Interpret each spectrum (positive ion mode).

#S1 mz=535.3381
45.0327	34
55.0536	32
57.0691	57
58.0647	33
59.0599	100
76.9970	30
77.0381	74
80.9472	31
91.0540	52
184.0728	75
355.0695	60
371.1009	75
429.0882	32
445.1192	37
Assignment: Small ions: 91.0540 C7H7+, 58.0647 C3H8N+. Possible markers: 91.0540 (benzyl or tropylium). RT = 1199 s

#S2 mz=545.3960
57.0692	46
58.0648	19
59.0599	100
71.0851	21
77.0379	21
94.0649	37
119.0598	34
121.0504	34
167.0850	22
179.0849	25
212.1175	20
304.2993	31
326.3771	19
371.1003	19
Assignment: Small ions: 94.0649 C6H8N+, 71.0851 C5H11+, 58.0648 C3H8N+. RT = 1199 s

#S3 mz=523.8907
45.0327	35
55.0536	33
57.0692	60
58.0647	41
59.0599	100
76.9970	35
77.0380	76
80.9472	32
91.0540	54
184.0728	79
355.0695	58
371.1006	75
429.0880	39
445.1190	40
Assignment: Small ions: 91.0540 C7H7+, 58.0647 C3H8N+. Possible markers: 91.0540 (benzyl or tropylium). RT = 1200 s

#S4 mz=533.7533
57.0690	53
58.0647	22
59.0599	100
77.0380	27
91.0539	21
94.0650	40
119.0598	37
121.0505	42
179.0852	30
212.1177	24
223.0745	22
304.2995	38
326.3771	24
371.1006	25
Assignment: Small ions: 94.0650 C6H8N+, 91.0539 C7H7+, 58.0647 C3H8N+. Possible markers: 91.0539 (benzyl or tropylium). RT = 1200 s

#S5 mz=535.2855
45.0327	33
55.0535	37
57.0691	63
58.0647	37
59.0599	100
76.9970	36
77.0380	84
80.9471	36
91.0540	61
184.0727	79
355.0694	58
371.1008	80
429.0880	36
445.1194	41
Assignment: Small ions: 91.0540 C7H7+, 58.0647 C3H8N+. Possible markers: 91.0540 (benzyl or tropylium). RT = 1200 s

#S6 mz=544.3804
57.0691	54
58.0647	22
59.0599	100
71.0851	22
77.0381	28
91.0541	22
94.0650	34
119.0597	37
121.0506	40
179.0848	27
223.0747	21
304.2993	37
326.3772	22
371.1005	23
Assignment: Small ions: 94.0650 C6H8N+, 91.0541 C7H7+, 71.0851 C5H11+, 58.0647 C3H8N+. Possible markers: 91.0541 (benzyl or tropylium). RT = 1201 s

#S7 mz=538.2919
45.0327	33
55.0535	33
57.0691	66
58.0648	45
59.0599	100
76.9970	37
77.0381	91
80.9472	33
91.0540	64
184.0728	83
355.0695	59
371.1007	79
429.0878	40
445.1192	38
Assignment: Small ions: 91.0540 C7H7+, 58.0648 C3H8N+. Possible markers: 91.0540 (benzyl or tropylium). RT = 1201 s

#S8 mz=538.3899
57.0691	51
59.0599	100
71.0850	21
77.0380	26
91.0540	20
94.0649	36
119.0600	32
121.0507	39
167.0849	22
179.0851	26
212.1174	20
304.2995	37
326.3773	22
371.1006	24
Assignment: Small ions: 94.0649 C6H8N+, 91.0540 C7H7+. Possible markers: 91.0540 (benzyl or tropylium). RT = 1202 s

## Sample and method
Source given for the study: Water
Study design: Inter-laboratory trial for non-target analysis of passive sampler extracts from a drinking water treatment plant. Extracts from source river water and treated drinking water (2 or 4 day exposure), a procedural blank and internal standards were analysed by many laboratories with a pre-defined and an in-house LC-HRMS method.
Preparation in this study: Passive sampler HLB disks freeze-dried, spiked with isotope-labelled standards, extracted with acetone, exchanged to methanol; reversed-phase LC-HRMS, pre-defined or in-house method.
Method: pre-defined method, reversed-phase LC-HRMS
Material: river water passive sampler extract
